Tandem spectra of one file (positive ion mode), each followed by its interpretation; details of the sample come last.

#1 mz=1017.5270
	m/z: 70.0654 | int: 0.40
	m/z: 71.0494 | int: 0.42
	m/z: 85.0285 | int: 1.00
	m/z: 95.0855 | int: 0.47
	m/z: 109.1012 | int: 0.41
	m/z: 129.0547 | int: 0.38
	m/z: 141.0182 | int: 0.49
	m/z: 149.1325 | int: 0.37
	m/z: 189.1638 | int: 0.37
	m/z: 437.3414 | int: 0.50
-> By mass alone: 149.1325 C11H17+, 109.1012 C8H13+, 95.0855 C7H11+, 85.0285 C4H5O2+, 71.0494 C4H7O+, 70.0654 C4H8N+. Formula: undetermined. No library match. Eluted at 3.7 min.

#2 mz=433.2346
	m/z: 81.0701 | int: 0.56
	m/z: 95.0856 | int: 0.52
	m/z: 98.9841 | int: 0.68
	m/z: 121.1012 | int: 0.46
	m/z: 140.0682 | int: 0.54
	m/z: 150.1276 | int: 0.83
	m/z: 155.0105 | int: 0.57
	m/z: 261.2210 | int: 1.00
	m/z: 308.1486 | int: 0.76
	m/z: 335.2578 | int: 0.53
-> Ion C21H38O7P+, likely [M+H]+ of C21H37O7P; structure open. Eluted at 5.2 min.
Assigned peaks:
m/z 81.0701 C6H9+
m/z 95.0856 C7H11+
m/z 98.9841 H4O4P+
m/z 121.1012 C9H13+
m/z 155.0105 C3H8O5P+
m/z 261.2210 C18H29O+
m/z 335.2578 C21H35O3+

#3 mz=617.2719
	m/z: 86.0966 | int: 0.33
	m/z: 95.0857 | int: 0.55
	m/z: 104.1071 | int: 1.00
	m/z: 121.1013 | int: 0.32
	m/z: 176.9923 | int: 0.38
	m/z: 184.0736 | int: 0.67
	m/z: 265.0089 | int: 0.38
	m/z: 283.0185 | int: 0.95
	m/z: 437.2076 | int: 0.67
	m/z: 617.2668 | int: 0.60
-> Neutral losses: C6H12O6 to 437.2076. By mass alone: 121.1013 C9H13+, 104.1071 C5H14NO+, 95.0857 C7H11+, 86.0966 C5H12N+. Formula: undetermined. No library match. Eluted at 4.9 min.

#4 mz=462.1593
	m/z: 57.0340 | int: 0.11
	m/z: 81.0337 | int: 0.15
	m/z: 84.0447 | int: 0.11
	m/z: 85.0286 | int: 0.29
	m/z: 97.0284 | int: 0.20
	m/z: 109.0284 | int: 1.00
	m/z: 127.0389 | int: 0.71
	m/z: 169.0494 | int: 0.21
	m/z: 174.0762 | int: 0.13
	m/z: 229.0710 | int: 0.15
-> Best ion formula, uncertain: C19H28NO12+. This ion alone may not settle the call. Eluted at 3.7 min.
Assigned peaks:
m/z 57.0340 C3H5O+
m/z 81.0337 C5H5O+
m/z 84.0447 C4H6NO+
m/z 85.0286 C4H5O2+
m/z 97.0284 C5H5O2+
m/z 109.0284 C6H5O2+
m/z 127.0389 C6H7O3+
m/z 169.0494 C8H9O4+
m/z 174.0762 C7H12NO4+
m/z 229.0710 C10H13O6+

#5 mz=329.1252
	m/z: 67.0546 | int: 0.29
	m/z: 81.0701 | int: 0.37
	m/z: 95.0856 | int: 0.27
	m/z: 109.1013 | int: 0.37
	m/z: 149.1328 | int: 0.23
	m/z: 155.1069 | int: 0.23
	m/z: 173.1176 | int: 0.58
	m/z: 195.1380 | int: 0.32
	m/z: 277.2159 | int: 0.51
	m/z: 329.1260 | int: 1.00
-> Ion C19H18N2NaO2+, likely [M+Na]+ of C19H18N2O2; structure open. This ion alone may not settle the call. Eluted at 3.8 min.
Assigned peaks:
m/z 67.0546 C5H7+
m/z 81.0701 C6H9+
m/z 95.0856 C7H11+
m/z 109.1013 C8H13+
m/z 329.1260 C19H18N2NaO2+ (precursor)

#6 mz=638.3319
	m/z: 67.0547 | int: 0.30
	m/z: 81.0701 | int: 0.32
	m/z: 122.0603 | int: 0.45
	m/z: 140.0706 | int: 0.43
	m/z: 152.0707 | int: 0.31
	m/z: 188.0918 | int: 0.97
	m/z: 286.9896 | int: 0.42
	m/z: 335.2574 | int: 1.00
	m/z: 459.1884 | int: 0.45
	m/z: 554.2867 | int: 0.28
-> [M+H]+ of C29H52NO12P; a weak lead is Hexosyl LPE 18:3, CCC=CCC=CCC=CCCCCCCCC(=O)OC(CO)COP(=O)(O)OCCNC1OC(CO)C(O)C(O)C1O or something close to it. Eluted at 4.8 min.
Assigned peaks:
m/z 67.0547 C5H7+
m/z 81.0701 C6H9+
m/z 122.0603 C7H8NO+
m/z 140.0706 C7H10NO2+
m/z 152.0707 C8H10NO2+
m/z 188.0918 C8H14NO4+
m/z 335.2574 C21H35O3+
m/z 554.2867 C28H45NO8P+

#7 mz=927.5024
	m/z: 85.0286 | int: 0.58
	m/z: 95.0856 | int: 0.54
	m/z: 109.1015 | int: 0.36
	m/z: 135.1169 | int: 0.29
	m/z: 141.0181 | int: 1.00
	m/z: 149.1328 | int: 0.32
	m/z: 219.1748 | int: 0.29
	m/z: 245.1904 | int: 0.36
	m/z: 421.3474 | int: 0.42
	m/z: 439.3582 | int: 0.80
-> By mass alone: 149.1328 C11H17+, 135.1169 C10H15+, 109.1015 C8H13+, 95.0856 C7H11+, 85.0286 C4H5O2+. Formula: undetermined. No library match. Eluted at 4.6 min.

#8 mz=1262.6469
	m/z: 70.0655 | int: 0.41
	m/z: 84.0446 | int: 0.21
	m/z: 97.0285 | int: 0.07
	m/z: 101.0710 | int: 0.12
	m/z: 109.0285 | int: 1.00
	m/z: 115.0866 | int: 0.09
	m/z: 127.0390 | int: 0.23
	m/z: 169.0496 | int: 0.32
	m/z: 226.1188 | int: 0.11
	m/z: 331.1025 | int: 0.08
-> By mass alone: 115.0866 C5H11N2O+, 109.0285 C6H5O2+, 101.0710 C4H9N2O+, 97.0285 C5H5O2+, 84.0446 C4H6NO+, 70.0655 C4H8N+. Formula: undetermined. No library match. Eluted at 4.2 min.

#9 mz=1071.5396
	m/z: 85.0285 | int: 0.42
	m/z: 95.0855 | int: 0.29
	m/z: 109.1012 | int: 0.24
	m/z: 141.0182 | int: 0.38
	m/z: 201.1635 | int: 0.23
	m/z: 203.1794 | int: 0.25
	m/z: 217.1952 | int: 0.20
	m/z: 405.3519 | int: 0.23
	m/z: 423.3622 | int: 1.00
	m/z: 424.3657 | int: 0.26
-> By mass alone: 109.1012 C8H13+, 95.0855 C7H11+, 85.0285 C4H5O2+. Formula: undetermined. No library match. Eluted at 4.2 min.

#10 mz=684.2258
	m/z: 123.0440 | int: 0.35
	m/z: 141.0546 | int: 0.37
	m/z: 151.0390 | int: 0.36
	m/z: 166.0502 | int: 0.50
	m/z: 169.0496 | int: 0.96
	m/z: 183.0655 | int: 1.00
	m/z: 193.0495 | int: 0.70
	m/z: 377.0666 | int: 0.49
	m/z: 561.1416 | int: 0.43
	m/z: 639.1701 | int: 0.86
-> Neutral losses: C2H7N to 639.1701. Ranked ion formulas (unconfirmed): C29H38N3O16+ (97% of fragment height). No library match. Eluted at 5.0 min.

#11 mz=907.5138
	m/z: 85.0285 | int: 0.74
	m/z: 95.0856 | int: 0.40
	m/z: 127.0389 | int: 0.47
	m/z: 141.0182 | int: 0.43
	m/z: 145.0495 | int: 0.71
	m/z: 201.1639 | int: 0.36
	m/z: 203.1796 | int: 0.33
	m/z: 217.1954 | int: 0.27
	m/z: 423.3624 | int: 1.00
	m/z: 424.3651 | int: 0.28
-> By mass alone: 95.0856 C7H11+, 85.0285 C4H5O2+. Formula: undetermined. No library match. Eluted at 4.7 min.

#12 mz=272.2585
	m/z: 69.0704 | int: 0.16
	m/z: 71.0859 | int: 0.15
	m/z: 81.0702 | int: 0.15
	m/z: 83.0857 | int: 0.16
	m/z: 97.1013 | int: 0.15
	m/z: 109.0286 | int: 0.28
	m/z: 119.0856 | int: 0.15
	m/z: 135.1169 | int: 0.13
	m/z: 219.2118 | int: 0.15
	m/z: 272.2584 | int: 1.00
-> Ion formula C16H34NO2+; adduct and structure open. Eluted at 3.9 min.
Assigned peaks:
m/z 69.0704 C5H9+
m/z 71.0859 C5H11+
m/z 81.0702 C6H9+
m/z 83.0857 C6H11+
m/z 97.1013 C7H13+
m/z 119.0856 C9H11+
m/z 135.1169 C10H15+
m/z 219.2118 C16H27+
m/z 272.2584 C16H34NO2+ (precursor)

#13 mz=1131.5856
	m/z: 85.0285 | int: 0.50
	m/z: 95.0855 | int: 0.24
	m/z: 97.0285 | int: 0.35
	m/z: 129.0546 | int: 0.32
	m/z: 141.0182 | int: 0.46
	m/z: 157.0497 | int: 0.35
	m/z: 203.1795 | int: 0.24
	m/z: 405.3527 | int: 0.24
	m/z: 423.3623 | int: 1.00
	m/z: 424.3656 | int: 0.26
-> By mass alone: 97.0285 C5H5O2+, 95.0855 C7H11+, 85.0285 C4H5O2+. Formula: undetermined. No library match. Eluted at 4.8 min.

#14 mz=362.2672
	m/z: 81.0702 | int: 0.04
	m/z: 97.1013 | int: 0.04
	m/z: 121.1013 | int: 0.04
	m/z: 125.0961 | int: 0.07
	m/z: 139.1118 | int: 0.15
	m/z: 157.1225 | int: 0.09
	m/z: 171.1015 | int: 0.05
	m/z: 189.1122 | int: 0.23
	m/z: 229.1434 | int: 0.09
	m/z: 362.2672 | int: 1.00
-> By mass alone: 157.1225 C9H17O2+, 139.1118 C9H15O+, 121.1013 C9H13+, 97.1013 C7H13+, 81.0702 C6H9+. Formula: undetermined. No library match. Eluted at 4.8 min.

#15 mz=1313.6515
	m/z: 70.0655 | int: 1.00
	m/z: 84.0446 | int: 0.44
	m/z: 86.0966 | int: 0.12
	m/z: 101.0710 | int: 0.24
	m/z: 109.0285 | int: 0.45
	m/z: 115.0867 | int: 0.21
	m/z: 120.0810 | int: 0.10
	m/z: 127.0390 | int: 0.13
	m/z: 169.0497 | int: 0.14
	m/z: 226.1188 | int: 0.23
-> By mass alone: 120.0810 C8H10N+, 115.0867 C5H11N2O+, 101.0710 C4H9N2O+, 86.0966 C5H12N+, 84.0446 C4H6NO+, 70.0655 C4H8N+. Formula: undetermined. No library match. Eluted at 4.1 min.

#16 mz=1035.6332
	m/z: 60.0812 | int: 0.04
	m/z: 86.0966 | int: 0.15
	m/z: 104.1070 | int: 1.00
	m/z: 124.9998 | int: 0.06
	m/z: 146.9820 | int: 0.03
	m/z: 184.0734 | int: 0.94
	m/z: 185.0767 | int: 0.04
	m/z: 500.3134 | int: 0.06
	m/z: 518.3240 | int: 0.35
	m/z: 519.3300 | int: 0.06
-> Likely the lipid LPC 18:3 (C26H48NO7P, [2M+H]+). This ion alone may not settle the call. Eluted at 4.9 min.
Assigned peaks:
m/z 86.0966 C5H12N+
m/z 104.1070 C5H14NO+
m/z 124.9998 C2H6O4P+
m/z 184.0734 C5H15NO4P+

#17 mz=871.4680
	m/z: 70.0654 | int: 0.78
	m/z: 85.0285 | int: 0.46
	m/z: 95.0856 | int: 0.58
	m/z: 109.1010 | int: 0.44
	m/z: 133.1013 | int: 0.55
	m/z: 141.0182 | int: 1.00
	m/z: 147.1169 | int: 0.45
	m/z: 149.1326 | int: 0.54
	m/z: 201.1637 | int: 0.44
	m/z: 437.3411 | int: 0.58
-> By mass alone: 149.1326 C11H17+, 147.1169 C11H15+, 133.1013 C10H13+, 109.1010 C8H13+, 95.0856 C7H11+, 85.0285 C4H5O2+, 70.0654 C4H8N+. Formula: undetermined. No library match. Eluted at 3.7 min.

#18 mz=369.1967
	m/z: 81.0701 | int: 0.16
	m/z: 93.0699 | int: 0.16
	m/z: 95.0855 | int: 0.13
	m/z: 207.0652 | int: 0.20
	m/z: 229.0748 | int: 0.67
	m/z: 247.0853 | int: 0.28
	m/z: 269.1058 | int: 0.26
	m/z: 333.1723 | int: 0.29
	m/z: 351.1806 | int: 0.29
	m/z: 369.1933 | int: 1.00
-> By mass alone: 95.0855 C7H11+, 93.0699 C7H9+, 81.0701 C6H9+. Formula: undetermined. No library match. Eluted at 3.8 min.

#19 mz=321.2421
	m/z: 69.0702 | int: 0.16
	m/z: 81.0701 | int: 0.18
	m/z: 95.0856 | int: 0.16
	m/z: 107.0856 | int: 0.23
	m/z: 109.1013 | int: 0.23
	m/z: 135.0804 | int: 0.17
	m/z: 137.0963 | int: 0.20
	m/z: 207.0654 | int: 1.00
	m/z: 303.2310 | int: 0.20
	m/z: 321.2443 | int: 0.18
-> Ion C20H33O3+, likely [M+H]+ of C20H32O3; structure open. This scan alone may not settle the call. Eluted at 4.1 min.
Assigned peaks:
m/z 69.0702 C5H9+
m/z 81.0701 C6H9+
m/z 95.0856 C7H11+
m/z 107.0856 C8H11+
m/z 109.1013 C8H13+
m/z 135.0804 C9H11O+
m/z 137.0963 C9H13O+
m/z 303.2310 C20H31O2+
m/z 321.2443 C20H33O3+ (precursor)
Possible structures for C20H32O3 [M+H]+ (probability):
CC1=CC(=O)CC2C1(C)CCC(C)C2(C)CCC(C)CC(=O)O 0.08
CC1(O)CC23CCC4C(C)(C(=O)O)CCCC4(C)C2CCC1C3 0.07
none of these 0.85

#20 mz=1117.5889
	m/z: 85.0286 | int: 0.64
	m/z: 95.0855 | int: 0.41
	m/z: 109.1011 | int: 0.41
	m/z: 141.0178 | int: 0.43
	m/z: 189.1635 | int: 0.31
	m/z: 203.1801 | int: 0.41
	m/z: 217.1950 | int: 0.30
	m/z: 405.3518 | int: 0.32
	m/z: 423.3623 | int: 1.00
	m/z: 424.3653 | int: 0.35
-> By mass alone: 109.1011 C8H13+, 95.0855 C7H11+, 85.0286 C4H5O2+. Formula: undetermined. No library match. Eluted at 4.7 min.

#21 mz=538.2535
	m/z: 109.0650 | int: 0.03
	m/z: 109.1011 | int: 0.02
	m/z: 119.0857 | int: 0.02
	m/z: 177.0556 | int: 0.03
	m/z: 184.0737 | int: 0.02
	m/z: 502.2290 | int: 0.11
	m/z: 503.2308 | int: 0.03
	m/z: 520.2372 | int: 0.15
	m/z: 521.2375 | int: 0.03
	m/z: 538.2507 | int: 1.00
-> By mass alone: 119.0857 C9H11+, 109.1011 C8H13+, 109.0650 C7H9O+. Formula: undetermined. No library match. Eluted at 4.0 min.

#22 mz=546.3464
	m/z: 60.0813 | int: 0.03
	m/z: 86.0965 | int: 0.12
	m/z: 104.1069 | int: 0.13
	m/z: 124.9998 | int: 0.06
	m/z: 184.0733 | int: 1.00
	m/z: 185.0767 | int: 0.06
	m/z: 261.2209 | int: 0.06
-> By mass alone: 104.1069 C5H14NO+, 86.0965 C5H12N+. Formula: undetermined. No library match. Eluted at 5.1 min.

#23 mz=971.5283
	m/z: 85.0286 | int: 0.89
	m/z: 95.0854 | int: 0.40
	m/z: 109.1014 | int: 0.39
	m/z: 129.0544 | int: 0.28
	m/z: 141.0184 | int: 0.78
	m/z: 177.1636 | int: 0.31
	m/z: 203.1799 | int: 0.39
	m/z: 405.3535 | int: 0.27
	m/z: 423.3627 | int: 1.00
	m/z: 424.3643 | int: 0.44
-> By mass alone: 109.1014 C8H13+, 95.0854 C7H11+, 85.0286 C4H5O2+. Formula: undetermined. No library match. Eluted at 4.9 min.

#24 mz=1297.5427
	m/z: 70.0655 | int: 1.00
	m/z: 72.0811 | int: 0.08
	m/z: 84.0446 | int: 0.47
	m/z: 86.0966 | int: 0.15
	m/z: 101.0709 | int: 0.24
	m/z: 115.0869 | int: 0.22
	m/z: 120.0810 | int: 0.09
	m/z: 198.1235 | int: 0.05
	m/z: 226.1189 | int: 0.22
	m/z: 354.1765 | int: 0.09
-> By mass alone: 120.0810 C8H10N+, 115.0869 C5H11N2O+, 101.0709 C4H9N2O+, 86.0966 C5H12N+, 84.0446 C4H6NO+, 72.0811 C4H10N+, 70.0655 C4H8N+. Formula: undetermined. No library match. Eluted at 4.6 min.

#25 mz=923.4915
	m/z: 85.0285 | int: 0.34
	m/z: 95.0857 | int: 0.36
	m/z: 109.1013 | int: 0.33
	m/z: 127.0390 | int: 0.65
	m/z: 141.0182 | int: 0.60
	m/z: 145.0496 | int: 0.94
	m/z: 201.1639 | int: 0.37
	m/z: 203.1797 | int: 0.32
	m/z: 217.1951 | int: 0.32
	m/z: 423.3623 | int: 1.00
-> By mass alone: 109.1013 C8H13+, 95.0857 C7H11+, 85.0285 C4H5O2+. Formula: undetermined. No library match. Eluted at 4.6 min.

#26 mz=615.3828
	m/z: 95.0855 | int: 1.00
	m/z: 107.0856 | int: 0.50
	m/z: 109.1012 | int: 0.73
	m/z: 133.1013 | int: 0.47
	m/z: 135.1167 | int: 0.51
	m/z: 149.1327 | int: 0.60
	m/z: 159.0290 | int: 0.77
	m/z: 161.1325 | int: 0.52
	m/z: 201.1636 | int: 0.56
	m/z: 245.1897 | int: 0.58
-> Best ion formula, uncertain: C35H55N2O5S+. This ion alone may not settle the call. Eluted at 4.5 min.
Assigned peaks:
m/z 95.0855 C7H11+
m/z 107.0856 C8H11+
m/z 109.1012 C8H13+
m/z 133.1013 C10H13+
m/z 135.1167 C10H15+
m/z 149.1327 C11H17+
m/z 159.0290 C6H7O5+
m/z 161.1325 C12H17+
m/z 201.1636 C15H21+
m/z 245.1897 C17H25O+

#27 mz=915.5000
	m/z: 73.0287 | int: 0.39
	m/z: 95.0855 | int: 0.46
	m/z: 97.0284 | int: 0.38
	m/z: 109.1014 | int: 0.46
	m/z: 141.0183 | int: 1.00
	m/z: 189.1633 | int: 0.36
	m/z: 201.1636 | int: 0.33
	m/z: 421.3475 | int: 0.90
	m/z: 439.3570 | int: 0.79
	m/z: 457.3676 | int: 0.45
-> By mass alone: 109.1014 C8H13+, 95.0855 C7H11+, 73.0287 C3H5O2+. Formula: undetermined. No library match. Eluted at 4.2 min.

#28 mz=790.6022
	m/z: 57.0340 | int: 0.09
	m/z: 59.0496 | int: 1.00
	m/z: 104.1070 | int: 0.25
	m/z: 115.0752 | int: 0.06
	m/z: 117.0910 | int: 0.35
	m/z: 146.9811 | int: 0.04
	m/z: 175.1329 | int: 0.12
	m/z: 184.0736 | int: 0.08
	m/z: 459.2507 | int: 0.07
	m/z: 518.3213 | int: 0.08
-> By mass alone: 104.1070 C5H14NO+, 59.0496 C3H7O+, 57.0340 C3H5O+. Formula: undetermined. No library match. Eluted at 5.2 min.

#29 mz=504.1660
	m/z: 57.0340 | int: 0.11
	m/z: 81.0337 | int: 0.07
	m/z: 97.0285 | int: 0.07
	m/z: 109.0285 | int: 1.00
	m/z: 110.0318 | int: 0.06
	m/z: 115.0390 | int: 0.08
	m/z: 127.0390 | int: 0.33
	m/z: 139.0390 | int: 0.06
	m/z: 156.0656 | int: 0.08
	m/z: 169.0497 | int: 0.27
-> By mass alone: 115.0390 C5H7O3+, 97.0285 C5H5O2+, 81.0337 C5H5O+, 57.0340 C3H5O+. Formula: undetermined. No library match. Eluted at 4.0 min.

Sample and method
Source: Mus musculus
Acquired on: Q Exactive
Preparation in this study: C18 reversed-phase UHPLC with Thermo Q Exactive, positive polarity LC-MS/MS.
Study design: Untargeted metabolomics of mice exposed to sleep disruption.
Treatment: sleep disruption (group not specified)
Method: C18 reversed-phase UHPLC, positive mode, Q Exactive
Strain: C57BL/6N
Study: ONR MouseStudy
